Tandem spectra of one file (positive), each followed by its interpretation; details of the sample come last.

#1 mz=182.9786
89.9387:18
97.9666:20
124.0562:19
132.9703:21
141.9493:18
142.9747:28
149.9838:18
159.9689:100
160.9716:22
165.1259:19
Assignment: Reads as inorganic or metal-containing ion. This scan alone may not settle the call. Estimated probability 0.78. Observed at 1.0 min.

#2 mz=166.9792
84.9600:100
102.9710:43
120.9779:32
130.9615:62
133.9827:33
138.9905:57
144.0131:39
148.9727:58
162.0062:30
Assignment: Reads as inorganic or metal-containing ion. Estimated probability 0.80. Observed at 1.2 min.

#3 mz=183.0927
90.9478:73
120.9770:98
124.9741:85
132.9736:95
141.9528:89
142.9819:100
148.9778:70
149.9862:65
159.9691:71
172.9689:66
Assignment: Reads as inorganic or metal-containing ion. This scan alone may not settle the call. Estimated probability 0.76. Observed at 1.3 min.

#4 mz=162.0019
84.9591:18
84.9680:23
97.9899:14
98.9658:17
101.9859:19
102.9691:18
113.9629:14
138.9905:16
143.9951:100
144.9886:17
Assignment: Reads as inorganic or metal-containing ion. This scan alone may not settle the call. Estimated probability 0.66. Observed at 1.3 min.

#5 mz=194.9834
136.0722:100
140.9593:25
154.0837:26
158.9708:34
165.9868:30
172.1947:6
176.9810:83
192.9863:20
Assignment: Reads as inorganic or metal-containing ion. This scan alone may not settle the call. Estimated probability 0.73. Observed at 1.5 min.

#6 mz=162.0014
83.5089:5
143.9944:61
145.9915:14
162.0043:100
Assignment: Reads as inorganic or metal-containing ion. This scan alone may not settle the call. Estimated probability 0.78. Observed at 1.6 min.

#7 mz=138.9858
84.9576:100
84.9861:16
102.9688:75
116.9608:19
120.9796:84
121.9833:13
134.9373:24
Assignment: Reads as inorganic or metal-containing ion. This scan alone may not settle the call. Estimated probability 0.76. Observed at 1.6 min.

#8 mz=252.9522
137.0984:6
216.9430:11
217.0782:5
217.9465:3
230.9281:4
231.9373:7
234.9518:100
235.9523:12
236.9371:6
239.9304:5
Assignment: Reads as inorganic or metal-containing ion. Estimated probability 0.80. Observed at 1.6 min.

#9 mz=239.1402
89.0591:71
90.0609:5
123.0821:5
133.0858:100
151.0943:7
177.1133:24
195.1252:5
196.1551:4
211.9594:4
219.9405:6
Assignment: Fragments with one fitting formula: 89.0591 C4H9O2+. Ranked ion formulas (unconfirmed): C12H19N2O3+ 0.33; C10H24O4P+ 0.28. Observed at 1.7 min.

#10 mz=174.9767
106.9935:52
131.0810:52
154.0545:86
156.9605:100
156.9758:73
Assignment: Reads as inorganic or metal-containing ion. This scan alone may not settle the call. Estimated probability 0.76. Observed at 1.7 min.

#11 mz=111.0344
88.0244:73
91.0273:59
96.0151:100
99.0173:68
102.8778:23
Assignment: Neutral losses: HF to 91.0273. Observed at 1.8 min.

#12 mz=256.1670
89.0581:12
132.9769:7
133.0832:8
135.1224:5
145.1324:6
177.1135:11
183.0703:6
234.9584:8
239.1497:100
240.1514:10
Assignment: Best ion formula, uncertain: C12H22N3O3+. Another ion of the same compound would help confirm this. Some main peaks are unassigned, so the spectrum may be mixed. Observed at 1.8 min.

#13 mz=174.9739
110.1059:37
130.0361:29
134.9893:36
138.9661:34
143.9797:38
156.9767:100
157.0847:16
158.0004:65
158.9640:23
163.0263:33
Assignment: Reads as inorganic or metal-containing ion. This scan alone may not settle the call. Estimated probability 0.64. Observed at 1.9 min.

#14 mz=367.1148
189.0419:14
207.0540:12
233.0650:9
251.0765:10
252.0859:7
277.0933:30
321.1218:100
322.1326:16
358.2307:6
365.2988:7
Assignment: Ranked ion formulas (unconfirmed): C16H19N2O8+ 0.42. Observed at 2.1 min.

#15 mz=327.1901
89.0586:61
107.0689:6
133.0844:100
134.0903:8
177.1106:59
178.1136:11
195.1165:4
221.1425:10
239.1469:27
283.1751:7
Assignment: Fragments with one fitting formula: 107.0689 C4H11O3+, 89.0586 C4H9O2+. Observed at 2.3 min.

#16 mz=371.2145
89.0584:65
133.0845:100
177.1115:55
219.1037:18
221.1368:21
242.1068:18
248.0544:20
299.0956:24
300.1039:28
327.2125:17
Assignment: Fragments with one fitting formula: 89.0584 C4H9O2+. Observed at 2.5 min.

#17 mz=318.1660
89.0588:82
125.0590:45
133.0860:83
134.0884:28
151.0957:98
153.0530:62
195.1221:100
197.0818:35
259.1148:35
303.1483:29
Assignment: Fragments with one fitting formula: 89.0588 C4H9O2+. Ranked ion formulas (unconfirmed): C13H24N3O6+ 0.14. Observed at 2.8 min.

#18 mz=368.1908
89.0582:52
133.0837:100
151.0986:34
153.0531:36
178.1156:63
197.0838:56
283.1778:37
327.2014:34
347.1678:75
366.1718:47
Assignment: Fragments with one fitting formula: 89.0582 C4H9O2+. Observed at 3.0 min.

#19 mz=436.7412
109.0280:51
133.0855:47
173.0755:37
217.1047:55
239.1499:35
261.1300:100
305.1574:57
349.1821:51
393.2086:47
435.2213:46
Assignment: Unknown. Observed at 3.1 min.

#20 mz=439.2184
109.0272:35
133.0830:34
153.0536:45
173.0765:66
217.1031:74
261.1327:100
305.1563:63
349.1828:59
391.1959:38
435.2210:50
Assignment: Not annotated. Observed at 3.1 min.

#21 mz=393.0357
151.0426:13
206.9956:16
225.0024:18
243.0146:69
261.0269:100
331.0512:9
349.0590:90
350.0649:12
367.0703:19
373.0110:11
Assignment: Ranked ion formulas (unconfirmed): C11H13N4O10S+ 0.10. Observed at 3.4 min.

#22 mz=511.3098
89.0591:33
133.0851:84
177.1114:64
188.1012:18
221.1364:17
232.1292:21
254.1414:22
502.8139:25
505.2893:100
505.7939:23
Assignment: Best ion formula, uncertain: C24H47O11+. Estimated probability 0.51. Observed at 3.5 min.
Fragment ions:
- 221.1364 = C10H21O5+
- 177.1114 = C8H17O4+
- 133.0851 = C6H13O3+
- 89.0591 = C4H9O2+

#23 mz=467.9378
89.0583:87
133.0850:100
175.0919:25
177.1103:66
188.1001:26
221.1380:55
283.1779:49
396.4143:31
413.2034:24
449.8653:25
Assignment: Fragments with one fitting formula: 89.0583 C4H9O2+. Observed at 3.8 min.

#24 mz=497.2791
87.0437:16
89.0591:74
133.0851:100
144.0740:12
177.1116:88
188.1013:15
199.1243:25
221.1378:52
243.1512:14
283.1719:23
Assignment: Fragments with one fitting formula: 89.0591 C4H9O2+, 87.0437 C4H7O2+. Observed at 3.8 min.

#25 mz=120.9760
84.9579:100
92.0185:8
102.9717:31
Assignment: Reads as inorganic or metal-containing ion. This scan alone may not settle the call. Estimated probability 0.77. Observed at 3.9 min.

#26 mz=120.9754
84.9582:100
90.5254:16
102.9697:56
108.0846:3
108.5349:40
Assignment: Reads as inorganic or metal-containing ion. This scan alone may not settle the call. Estimated probability 0.77. Observed at 4.0 min.

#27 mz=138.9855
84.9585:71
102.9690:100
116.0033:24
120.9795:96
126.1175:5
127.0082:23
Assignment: Reads as inorganic or metal-containing ion. This scan alone may not settle the call. Estimated probability 0.70. Observed at 4.0 min.

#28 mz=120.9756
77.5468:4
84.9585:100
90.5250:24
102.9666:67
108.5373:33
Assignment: Reads as inorganic or metal-containing ion. This scan alone may not settle the call. Estimated probability 0.72. Observed at 4.0 min.

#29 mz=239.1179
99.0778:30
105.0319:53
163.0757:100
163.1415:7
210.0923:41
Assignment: Best ion formula, uncertain: C15H15N2O+. Observed at 4.1 min.

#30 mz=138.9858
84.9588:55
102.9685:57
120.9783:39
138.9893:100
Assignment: Reads as inorganic or metal-containing ion. This scan alone may not settle the call. Estimated probability 0.74. Observed at 4.8 min.

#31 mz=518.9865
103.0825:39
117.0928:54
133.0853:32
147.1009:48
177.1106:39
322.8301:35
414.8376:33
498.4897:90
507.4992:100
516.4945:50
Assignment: Fragments with one fitting formula: 117.0928 C6H13O2+. Observed at 5.0 min.

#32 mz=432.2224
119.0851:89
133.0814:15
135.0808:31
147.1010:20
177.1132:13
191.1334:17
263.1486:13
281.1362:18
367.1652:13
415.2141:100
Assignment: Best ion formula, uncertain: C21H30N5O5+. This spectrum alone may not be enough to confirm it. Estimated probability 0.56. Observed at 5.2 min.
Fragment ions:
- 281.1362 = C15H21O5+ (C6H9N5 lost)
- 263.1486 = C13H19N4O2+ (C8H11NO3 lost)
- 147.1010 = C7H15O3+
- 135.0808 = C9H11O+
- 119.0851 = C9H11+
Chance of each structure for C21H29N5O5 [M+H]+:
- CC(C)CC(NC(=O)C(N)CC(N)=O)C(=O)NC(Cc1c[nH]c2ccccc12)C(=O)O, p=12%
- CCC(C)C(NC(=O)C(N)CC(N)=O)C(=O)NC(Cc1c[nH]c2ccccc12)C(=O)O, p=4%
- none of these, p=84%

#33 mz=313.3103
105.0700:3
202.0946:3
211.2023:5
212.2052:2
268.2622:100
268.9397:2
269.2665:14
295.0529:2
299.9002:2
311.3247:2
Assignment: Best ion formula, uncertain: C20H41O2+. This scan alone may not settle the call. Observed at 5.3 min.

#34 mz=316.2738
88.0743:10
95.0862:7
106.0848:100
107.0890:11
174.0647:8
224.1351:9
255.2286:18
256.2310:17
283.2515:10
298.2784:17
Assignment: Fragments with one fitting formula: 106.0848 C4H12NO2+, 95.0862 C7H11+, 88.0743 C4H10NO+. Observed at 5.9 min.

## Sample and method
Organism: Homo sapiens
Instrument: maXis
Study design: Skin swabs from healthy women were analysed by LC-MS/MS to study chemical changes on facial skin relevant to a beauty product. Samples come from several skin sites (A and B series, sites 01-03) across panelists and plates, with blanks and a reference personal care product.
Preparation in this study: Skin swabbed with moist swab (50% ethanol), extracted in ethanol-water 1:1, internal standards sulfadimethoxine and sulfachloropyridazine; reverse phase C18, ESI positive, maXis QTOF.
Clinical group: healthy
Method: C18 reverse phase, ESI positive, maXis
Material: facial skin swab
Extract: ethanol-water 1:1
Study: Shiseido skin samples
